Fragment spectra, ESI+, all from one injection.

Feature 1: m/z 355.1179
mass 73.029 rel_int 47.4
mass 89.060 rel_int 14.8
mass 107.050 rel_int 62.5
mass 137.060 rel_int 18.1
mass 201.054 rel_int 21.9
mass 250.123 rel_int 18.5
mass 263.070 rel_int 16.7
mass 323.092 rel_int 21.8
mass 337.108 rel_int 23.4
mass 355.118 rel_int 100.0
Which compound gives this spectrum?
C20H19O6+; most likely C20H18O6 as [M+H]+. No structure assigned. Estimated probability 0.77. tR 12.8 min.
Peak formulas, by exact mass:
- 73.029 = C3H5O2+
- 89.060 = C4H9O2+
- 107.050 = C7H7O+
- 137.060 = C8H9O2+
- 323.092 = C19H15O5+ (CH4O lost)
- 337.108 = C20H17O5+ (H2O lost)
- 355.118 = C20H19O6+ (precursor)

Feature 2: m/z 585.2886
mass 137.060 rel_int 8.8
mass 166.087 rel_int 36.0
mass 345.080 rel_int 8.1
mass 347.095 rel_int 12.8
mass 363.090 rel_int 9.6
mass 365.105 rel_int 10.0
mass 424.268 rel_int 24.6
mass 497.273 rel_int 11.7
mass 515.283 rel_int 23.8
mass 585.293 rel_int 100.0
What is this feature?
C27H46NaO12+; most likely C27H46O12 as [M+Na]+. No structure assigned. tR 12.8 min.

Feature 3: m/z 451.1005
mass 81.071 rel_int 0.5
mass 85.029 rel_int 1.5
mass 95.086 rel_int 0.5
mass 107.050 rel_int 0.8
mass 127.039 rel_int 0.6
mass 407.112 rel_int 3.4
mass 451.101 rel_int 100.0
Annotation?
Ion formula probably C22H20NaO9+. This scan alone may not settle the call. Estimated probability 0.71. tR 12.8 min.
Peak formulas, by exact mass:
- 81.071 = C6H9+
- 85.029 = C4H5O2+
- 95.086 = C7H11+
- 107.050 = C7H7O+
- 127.039 = C6H7O3+
- 407.112 = C21H20NaO7+ (CO2 lost)
- 451.101 = C22H20NaO9+ (precursor)

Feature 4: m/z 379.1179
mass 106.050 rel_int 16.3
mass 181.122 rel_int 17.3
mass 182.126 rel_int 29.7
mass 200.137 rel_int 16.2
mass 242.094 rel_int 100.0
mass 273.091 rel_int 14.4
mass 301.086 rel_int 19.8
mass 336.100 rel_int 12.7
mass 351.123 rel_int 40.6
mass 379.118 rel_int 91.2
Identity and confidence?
Ion formula probably C22H19O6+. tR 12.8 min.

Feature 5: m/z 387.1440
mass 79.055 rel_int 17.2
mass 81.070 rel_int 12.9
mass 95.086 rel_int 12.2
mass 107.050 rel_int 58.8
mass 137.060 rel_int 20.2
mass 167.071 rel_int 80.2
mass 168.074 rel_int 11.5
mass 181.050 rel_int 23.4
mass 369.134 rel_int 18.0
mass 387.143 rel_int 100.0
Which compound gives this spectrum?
Ion formula probably C21H23O7+. This scan alone may not settle the call. Estimated probability 0.87. tR 12.8 min.
Peak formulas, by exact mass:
- 79.055 = C6H7+
- 81.070 = C6H9+
- 95.086 = C7H11+
- 107.050 = C7H7O+
- 137.060 = C8H9O2+
- 167.071 = C9H11O3+
- 181.050 = C9H9O4+
- 387.143 = C21H23O7+ (precursor)

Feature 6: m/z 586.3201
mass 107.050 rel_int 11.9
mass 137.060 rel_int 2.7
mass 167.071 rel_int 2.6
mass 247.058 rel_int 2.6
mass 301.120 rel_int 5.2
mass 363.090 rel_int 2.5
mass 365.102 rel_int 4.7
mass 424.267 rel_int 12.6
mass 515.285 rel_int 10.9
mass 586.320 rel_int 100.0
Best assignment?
Low-mass fragments fit 107.050 C7H7O+. tR 12.8 min.

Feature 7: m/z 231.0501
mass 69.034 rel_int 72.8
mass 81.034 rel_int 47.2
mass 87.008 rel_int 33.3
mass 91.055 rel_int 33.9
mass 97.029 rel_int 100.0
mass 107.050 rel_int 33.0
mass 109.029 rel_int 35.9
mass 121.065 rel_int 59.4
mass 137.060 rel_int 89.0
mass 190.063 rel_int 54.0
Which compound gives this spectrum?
Ion formula probably C9H11O7+. Estimated probability 0.65. tR 12.8 min.
Peak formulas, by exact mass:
- 69.034 = C4H5O+ (C5H6O6 lost)
- 81.034 = C5H5O+ (C4H6O6 lost)
- 87.008 = C3H3O3+ (C6H8O4 lost)
- 91.055 = C7H7+ (C2H4O7 lost)
- 97.029 = C5H5O2+ (C4H6O5 lost)
- 107.050 = C7H7O+ (C2H4O6 lost)
- 109.029 = C6H5O2+ (C3H6O5 lost)

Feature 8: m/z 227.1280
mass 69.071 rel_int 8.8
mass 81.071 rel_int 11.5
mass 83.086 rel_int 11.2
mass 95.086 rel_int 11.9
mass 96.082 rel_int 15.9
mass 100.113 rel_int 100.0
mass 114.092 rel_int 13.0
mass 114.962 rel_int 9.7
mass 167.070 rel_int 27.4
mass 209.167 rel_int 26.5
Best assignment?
C12H19O4+; most likely C12H18O4 as [M+H]+. No structure assigned. tR 12.8 min.

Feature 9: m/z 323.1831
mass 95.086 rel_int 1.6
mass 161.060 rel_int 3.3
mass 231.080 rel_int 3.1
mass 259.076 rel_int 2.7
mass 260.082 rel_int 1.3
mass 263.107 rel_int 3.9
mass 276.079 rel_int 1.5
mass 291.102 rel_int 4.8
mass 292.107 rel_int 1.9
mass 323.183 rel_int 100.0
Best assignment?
Ion formula probably C16H28NaO5+. Another ion of the same compound would help confirm this. tR 12.8 min.

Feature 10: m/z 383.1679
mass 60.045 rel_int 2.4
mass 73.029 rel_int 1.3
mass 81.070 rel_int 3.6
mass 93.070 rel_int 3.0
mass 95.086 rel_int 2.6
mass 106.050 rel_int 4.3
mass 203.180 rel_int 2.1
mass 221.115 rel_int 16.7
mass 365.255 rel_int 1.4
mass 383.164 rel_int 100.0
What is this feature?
Losses from the precursor: C6H10O5 to 221.115. Low-mass fragments fit 106.050 C3H8NO3+, 95.086 C7H11+, 93.070 C7H9+, 81.070 C6H9+, 73.029 C3H5O2+, 60.045 C2H6NO+. tR 12.8 min.

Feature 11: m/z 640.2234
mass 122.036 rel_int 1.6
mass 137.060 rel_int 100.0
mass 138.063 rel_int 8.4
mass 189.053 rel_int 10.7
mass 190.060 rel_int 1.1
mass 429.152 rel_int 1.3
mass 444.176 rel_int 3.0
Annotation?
C29H38NO15+; most likely C29H34O15 as [M+NH4]+. No structure assigned. Another ion of the same compound would help confirm this. Estimated probability 0.89. tR 12.8 min.
Peak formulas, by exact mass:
- 137.060 = C8H9O2+

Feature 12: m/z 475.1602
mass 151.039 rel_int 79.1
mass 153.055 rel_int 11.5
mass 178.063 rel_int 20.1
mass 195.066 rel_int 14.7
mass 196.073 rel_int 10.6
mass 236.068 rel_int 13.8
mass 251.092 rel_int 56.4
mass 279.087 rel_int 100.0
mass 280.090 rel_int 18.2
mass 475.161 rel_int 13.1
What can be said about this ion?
Ion formula probably C24H27O10+. Estimated probability 0.82. tR 12.8 min.
Peak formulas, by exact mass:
- 151.039 = C8H7O3+
- 153.055 = C8H9O3+
- 178.063 = C10H10O3+•
- 195.066 = C10H11O4+
- 196.073 = C10H12O4+•
- 236.068 = C12H12O5+•
- 251.092 = C13H15O5+
- 279.087 = C14H15O6+ (C10H12O4 lost)
- 475.161 = C24H27O10+ (precursor)

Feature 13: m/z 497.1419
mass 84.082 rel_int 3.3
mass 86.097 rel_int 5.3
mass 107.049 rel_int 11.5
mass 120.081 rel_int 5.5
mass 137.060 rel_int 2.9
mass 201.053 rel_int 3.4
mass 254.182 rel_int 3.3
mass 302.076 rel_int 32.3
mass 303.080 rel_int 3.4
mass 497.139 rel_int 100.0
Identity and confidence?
Low-mass fragments fit 120.081 C8H10N+, 107.049 C7H7O+, 86.097 C5H12N+, 84.082 C5H10N+. Commonly read as 120.081 (phenylalanine immonium), 86.097 (leucine or isoleucine immonium), though other structures fit. tR 12.9 min.

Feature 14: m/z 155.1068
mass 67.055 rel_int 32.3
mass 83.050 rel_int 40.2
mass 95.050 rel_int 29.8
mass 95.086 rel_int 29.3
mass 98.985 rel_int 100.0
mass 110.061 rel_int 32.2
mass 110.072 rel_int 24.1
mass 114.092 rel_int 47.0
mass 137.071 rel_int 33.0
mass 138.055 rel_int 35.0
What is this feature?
C9H15O2+; most likely C9H14O2 as [M+H]+. No structure assigned. tR 12.9 min.

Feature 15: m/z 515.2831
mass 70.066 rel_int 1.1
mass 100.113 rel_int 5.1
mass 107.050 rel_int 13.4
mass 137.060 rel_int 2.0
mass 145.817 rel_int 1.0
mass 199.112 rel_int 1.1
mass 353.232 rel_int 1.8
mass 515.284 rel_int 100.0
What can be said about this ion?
Ion formula probably C24H44NaO10+. This scan alone may not settle the call. Estimated probability 0.84. tR 12.9 min.
Peak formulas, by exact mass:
- 107.050 = C7H7O+
- 137.060 = C8H9O2+
- 199.112 = C14H15O+
- 353.232 = C18H34NaO5+ (C6H10O5 lost)
- 515.284 = C24H44NaO10+ (precursor)

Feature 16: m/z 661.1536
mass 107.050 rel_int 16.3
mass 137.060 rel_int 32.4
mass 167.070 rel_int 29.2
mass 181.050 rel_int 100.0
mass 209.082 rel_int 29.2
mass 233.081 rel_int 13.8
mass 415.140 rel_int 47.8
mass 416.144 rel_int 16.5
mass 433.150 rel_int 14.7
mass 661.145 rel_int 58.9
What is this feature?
Low-mass fragments fit 107.050 C7H7O+. tR 12.9 min.

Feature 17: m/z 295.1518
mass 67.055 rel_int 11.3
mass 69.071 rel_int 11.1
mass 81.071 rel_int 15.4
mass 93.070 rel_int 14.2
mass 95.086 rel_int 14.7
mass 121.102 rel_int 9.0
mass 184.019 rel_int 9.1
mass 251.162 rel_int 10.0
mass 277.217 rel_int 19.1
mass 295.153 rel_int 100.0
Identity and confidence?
Ion formula probably C14H24NaO5+. Estimated probability 0.52. tR 12.9 min.
Peak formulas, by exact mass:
- 67.055 = C5H7+
- 69.071 = C5H9+
- 81.071 = C6H9+
- 93.070 = C7H9+
- 95.086 = C7H11+
- 121.102 = C9H13+ (C5H11NaO5 lost)
- 251.162 = C13H24NaO3+ (CO2 lost)
- 295.153 = C14H24NaO5+ (precursor)

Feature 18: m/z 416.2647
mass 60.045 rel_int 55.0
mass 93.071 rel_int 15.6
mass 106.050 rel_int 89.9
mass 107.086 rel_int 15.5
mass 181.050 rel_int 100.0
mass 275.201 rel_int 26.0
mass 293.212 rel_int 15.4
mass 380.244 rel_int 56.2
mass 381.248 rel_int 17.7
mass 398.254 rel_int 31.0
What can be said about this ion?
C21H38NO7+; most likely C21H37NO7 as [M+H]+. No structure assigned. Estimated probability 0.89. tR 12.9 min.
Peak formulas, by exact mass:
- 60.045 = C2H6NO+
- 93.071 = C7H9+
- 106.050 = C3H8NO3+
- 107.086 = C8H11+
- 181.050 = C9H9O4+
- 275.201 = C18H27O2+ (C3H11NO5 lost)
- 293.212 = C18H29O3+ (C3H9NO4 lost)
- 380.244 = C21H34NO5+ (2 H2O lost)
- 398.254 = C21H36NO6+ (H2O lost)

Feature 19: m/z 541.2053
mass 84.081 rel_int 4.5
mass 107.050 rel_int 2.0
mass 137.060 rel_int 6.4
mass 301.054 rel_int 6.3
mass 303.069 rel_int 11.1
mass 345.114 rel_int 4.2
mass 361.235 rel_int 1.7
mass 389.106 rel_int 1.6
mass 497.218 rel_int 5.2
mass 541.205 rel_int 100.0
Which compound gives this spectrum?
Losses from the precursor: CO2 to 497.218. Low-mass fragments fit 107.050 C7H7O+, 84.081 C5H10N+. Commonly read as 84.081 (lysine or pipecolate immonium), though other structures fit. tR 12.9 min.

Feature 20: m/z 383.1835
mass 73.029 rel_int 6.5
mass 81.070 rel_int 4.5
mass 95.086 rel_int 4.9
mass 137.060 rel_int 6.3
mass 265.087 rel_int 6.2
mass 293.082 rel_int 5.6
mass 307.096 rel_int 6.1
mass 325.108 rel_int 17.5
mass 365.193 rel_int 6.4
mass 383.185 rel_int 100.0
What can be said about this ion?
Low-mass fragments fit 137.060 C8H9O2+, 95.086 C7H11+, 81.070 C6H9+, 73.029 C3H5O2+. tR 12.9 min.

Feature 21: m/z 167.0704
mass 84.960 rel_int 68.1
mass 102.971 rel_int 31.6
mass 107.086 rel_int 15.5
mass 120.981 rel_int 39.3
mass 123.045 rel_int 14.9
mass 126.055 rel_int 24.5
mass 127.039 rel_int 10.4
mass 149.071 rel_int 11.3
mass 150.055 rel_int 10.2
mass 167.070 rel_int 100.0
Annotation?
Ion formula probably C9H11O3+. Much of the strong signal is not assigned to this ion. tR 12.9 min.

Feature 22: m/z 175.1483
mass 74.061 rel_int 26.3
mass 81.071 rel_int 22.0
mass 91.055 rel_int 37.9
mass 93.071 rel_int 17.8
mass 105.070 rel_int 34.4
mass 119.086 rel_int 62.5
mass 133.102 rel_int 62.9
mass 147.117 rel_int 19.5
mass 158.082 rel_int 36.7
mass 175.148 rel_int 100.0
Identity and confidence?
Losses from the precursor: C2H4 to 147.117, C3H6 to 133.102, C4H8 to 119.086. Low-mass fragments fit 147.117 C11H15+, 133.102 C10H13+, 119.086 C9H11+, 105.070 C8H9+, 93.071 C7H9+, 91.055 C7H7+, 81.071 C6H9+. Commonly read as 91.055 (benzyl or tropylium), though other structures fit. tR 12.9 min.

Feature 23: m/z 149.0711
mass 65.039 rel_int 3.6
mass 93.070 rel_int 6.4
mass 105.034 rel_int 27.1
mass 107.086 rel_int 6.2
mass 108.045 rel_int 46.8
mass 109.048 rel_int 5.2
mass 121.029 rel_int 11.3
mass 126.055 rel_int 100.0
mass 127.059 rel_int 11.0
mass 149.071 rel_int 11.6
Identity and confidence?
Ion formula probably C8H9N2O+. tR 12.9 min.

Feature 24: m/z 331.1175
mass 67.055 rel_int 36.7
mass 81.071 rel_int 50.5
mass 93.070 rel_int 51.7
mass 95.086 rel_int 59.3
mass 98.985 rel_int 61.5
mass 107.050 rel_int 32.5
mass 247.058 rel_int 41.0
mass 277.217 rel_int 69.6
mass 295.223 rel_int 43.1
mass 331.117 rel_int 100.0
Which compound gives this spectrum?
C18H19O6+; most likely C18H18O6 as [M+H]+. No structure assigned. This scan alone may not settle the call. Estimated probability 0.72. tR 12.9 min.
Peak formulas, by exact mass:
- 67.055 = C5H7+
- 81.071 = C6H9+
- 93.070 = C7H9+
- 95.086 = C7H11+
- 107.050 = C7H7O+
- 331.117 = C18H19O6+ (precursor)

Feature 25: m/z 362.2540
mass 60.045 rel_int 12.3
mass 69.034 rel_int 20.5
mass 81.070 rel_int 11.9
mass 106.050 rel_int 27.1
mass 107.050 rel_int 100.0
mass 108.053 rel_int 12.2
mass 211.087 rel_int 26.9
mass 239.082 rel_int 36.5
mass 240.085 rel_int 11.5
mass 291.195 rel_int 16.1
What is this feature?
Ion formula probably C18H36NO6+. Estimated probability 0.84. tR 12.9 min.
Peak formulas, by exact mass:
- 60.045 = C2H6NO+
- 69.034 = C4H5O+
- 81.070 = C6H9+
- 106.050 = C3H8NO3+
- 107.050 = C7H7O+

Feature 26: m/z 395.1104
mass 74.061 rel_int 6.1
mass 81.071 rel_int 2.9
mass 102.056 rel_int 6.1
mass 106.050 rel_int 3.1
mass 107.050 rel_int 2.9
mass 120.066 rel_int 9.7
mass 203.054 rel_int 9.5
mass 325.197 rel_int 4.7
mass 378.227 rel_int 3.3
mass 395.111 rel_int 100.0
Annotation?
Ion formula probably C20H20NaO7+. This scan alone may not settle the call. tR 12.9 min.

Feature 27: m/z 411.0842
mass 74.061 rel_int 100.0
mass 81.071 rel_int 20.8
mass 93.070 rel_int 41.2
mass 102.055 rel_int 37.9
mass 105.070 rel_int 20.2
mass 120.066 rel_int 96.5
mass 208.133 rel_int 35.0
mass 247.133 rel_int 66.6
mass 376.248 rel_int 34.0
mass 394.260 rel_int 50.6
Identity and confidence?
Low-mass fragments fit 120.066 C4H10NO3+, 105.070 C8H9+, 102.055 C4H8NO2+, 93.070 C7H9+, 81.071 C6H9+, 74.061 C3H8NO+. tR 13.0 min.

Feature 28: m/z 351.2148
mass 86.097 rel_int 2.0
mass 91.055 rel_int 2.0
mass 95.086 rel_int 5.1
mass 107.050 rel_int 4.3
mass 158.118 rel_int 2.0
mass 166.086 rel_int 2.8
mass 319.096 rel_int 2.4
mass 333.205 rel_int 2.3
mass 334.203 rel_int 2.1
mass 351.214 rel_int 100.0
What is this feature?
Losses from the precursor: H2O to 333.205. Low-mass fragments fit 158.118 C8H16NO2+, 107.050 C7H7O+, 95.086 C7H11+, 91.055 C7H7+, 86.097 C5H12N+. Commonly read as 91.055 (benzyl or tropylium), 86.097 (leucine or isoleucine immonium), though other structures fit. tR 13.0 min.

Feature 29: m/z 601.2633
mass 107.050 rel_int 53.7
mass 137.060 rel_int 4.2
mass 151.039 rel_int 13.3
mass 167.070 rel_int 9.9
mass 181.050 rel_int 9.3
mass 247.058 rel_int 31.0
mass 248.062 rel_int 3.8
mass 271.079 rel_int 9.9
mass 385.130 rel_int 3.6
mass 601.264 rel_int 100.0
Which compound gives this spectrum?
Ion formula probably C30H42NaO11+. Estimated probability 0.53. tR 13.0 min.
Peak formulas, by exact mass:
- 107.050 = C7H7O+
- 137.060 = C8H9O2+
- 151.039 = C8H7O3+
- 167.070 = C9H11O3+
- 181.050 = C9H9O4+
- 247.058 = C11H12NaO5+
- 271.079 = C10H16NaO7+
- 385.130 = C21H21O7+
- 601.264 = C30H42NaO11+ (precursor)

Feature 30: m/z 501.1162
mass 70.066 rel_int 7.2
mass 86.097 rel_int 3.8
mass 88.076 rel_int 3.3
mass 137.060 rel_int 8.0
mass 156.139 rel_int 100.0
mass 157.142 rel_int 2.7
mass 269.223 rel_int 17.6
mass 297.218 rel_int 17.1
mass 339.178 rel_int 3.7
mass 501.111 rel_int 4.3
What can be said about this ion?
Low-mass fragments fit 156.139 C9H18NO+, 70.066 C4H8N+. tR 13.0 min.

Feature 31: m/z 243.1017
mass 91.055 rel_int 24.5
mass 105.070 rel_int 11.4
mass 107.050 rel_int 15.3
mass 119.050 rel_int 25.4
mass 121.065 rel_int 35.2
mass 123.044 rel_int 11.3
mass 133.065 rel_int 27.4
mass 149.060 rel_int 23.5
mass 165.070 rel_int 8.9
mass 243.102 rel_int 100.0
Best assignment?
[M+H]+ of C15H14O3; probably Pinostilbene, COc1cc(O)cc(C=Cc2ccc(O)cc2)c1 or a near isomer. Estimated probability 0.79. tR 13.0 min.
Possible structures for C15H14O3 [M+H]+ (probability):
- Pinostilbene, COc1cc(O)cc(C=Cc2ccc(O)cc2)c1, p=0.22
- 3-[2-(2-hydroxyphenyl)ethenyl]-5-methoxyphenol, COc1cc(O)cc(C=Cc2ccccc2O)c1, p=0.11
- Desoxyrhapontigenin, COc1ccc(C=Cc2cc(O)cc(O)c2)cc1, p=0.05
- 3-[(E)-2-(3-hydroxyphenyl)ethenyl]-5-methoxyphenol, COc1cc(O)cc(C=Cc2cccc(O)c2)c1, p=0.03
- not listed, p=0.59
Peak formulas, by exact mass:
- 91.055 = C7H7+ (C8H8O3 lost)
- 105.070 = C8H9+ (C7H6O3 lost)
- 107.050 = C7H7O+ (C8H8O2 lost)
- 119.050 = C8H7O+ (C7H8O2 lost)
- 121.065 = C8H9O+ (C7H6O2 lost)
- 123.044 = C7H7O2+ (C8H8O lost)
- 133.065 = C9H9O+ (C6H6O2 lost)
- 149.060 = C9H9O2+ (C6H6O lost)
- 165.070 = C13H9+ (C2H6O3 lost)
- 243.102 = C15H15O3+ (precursor)

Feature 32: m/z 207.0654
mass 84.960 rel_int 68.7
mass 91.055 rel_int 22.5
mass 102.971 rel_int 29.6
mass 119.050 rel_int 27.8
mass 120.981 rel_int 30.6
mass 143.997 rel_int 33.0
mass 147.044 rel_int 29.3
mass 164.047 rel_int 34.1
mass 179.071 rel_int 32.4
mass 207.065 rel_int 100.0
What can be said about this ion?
Ion formula C11H11O4+; adduct and structure open. Estimated probability 0.98. tR 13.0 min.
Peak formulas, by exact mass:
- 91.055 = C7H7+ (C4H4O4 lost)
- 119.050 = C8H7O+ (C3H4O3 lost)
- 147.044 = C9H7O2+ (C2H4O2 lost)
- 164.047 = C9H8O3+•
- 179.071 = C10H11O3+ (CO lost)
- 207.065 = C11H11O4+ (precursor)

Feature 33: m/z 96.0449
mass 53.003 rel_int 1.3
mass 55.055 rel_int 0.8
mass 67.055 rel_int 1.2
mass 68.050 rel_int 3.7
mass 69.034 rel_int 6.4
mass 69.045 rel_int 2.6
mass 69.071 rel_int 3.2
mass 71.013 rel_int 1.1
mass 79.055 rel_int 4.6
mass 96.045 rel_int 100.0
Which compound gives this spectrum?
Ion formula probably C5H6NO+. tR 13.0 min.

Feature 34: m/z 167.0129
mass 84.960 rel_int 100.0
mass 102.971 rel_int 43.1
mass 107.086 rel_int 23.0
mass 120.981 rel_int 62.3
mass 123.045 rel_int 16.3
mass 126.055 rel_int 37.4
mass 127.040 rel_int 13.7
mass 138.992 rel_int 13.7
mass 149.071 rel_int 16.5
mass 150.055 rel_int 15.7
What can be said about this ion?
No confident match or formula. tR 13.0 min.

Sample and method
Species: Cyrtopodium glutiniferum
Instrument: Q Exactive Plus
Study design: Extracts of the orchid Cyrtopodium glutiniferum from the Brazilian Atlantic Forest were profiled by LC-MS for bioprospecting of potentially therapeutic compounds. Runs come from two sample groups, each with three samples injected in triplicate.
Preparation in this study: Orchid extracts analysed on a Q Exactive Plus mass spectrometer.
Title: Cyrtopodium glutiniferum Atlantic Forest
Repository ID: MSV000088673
